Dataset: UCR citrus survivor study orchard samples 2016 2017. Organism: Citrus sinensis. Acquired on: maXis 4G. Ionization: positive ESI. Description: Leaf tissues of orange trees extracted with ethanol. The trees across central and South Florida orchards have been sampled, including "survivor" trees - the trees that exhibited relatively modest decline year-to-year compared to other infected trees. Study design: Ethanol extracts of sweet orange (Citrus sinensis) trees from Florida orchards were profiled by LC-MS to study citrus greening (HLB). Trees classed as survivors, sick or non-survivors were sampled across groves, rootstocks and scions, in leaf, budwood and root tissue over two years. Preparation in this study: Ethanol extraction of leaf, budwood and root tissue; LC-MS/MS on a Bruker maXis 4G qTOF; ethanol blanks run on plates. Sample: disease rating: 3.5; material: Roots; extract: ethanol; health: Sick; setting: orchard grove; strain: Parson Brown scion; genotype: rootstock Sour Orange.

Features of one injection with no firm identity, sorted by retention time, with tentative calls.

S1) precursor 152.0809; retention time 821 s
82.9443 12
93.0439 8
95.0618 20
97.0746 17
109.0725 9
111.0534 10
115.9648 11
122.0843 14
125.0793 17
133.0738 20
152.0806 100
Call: Best ion formula, uncertain: C7H10N3O+. A better scan would help confirm this.

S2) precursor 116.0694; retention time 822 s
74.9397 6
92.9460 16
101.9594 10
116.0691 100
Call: Ion formula C5H10NO2+; adduct and structure open. A better scan would help confirm this.

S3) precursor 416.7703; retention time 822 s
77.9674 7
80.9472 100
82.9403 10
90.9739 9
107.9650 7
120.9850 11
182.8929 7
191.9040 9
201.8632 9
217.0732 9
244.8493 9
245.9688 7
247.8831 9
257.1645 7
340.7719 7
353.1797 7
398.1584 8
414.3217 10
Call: Likely inorganic or metal-containing ion. A better scan would help confirm this.

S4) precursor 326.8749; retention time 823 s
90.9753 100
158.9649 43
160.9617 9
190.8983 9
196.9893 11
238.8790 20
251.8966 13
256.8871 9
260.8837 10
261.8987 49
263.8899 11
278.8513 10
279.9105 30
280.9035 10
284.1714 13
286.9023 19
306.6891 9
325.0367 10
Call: Likely inorganic or metal-containing ion. A better scan would help confirm this.

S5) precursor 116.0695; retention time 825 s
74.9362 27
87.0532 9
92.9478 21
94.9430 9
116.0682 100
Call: Ion formula C5H10NO2+; adduct and structure open. A better scan would help confirm this.

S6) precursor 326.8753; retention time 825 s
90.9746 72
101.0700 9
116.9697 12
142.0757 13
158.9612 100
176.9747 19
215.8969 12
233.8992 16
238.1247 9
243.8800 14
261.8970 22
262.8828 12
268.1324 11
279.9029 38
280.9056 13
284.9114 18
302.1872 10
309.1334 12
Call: Likely inorganic or metal-containing ion. A better scan would help confirm this.

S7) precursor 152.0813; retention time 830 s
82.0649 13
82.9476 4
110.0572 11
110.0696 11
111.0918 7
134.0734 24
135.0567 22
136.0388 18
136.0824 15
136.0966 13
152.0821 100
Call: Best ion formula, uncertain: C7H10N3O+.

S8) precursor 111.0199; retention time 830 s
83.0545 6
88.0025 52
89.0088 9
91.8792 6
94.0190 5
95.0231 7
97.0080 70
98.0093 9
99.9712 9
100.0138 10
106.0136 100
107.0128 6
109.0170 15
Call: Best ion formula, uncertain: C2H8O3P+. A better scan would help confirm this. Some main peaks are unassigned, so the spectrum may be mixed.

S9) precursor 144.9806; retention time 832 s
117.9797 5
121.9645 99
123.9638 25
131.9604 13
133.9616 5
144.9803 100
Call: Likely inorganic or metal-containing ion.

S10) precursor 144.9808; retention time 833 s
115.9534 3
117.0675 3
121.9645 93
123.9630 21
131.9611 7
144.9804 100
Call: Likely inorganic or metal-containing ion.

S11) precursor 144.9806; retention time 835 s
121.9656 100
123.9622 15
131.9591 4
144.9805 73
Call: Likely inorganic or metal-containing ion.

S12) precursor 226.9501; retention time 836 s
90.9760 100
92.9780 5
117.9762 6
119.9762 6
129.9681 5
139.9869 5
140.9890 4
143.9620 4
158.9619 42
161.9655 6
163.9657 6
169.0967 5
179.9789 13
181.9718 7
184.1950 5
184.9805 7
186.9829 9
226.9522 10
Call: Likely inorganic or metal-containing ion. A better scan would help confirm this.

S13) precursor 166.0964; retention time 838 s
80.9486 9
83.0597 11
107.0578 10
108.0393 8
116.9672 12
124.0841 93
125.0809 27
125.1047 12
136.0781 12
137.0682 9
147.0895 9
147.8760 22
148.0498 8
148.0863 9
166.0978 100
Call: Neutral losses: C2H2O to 124.0841. Low-mass fragments fit 83.0597 C4H7N2+. No formula scored well. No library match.

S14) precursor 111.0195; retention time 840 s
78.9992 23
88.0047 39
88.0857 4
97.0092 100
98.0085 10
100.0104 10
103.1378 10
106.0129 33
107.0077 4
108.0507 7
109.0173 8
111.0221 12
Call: Best ion formula, uncertain: C2H8O3P+. A better scan would help confirm this.

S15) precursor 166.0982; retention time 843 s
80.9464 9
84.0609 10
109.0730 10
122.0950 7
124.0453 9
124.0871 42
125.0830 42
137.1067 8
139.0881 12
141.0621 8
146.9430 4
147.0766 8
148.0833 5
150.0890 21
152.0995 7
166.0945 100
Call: Best ion formula, uncertain: C8H12N3O+. A better scan would help confirm this.
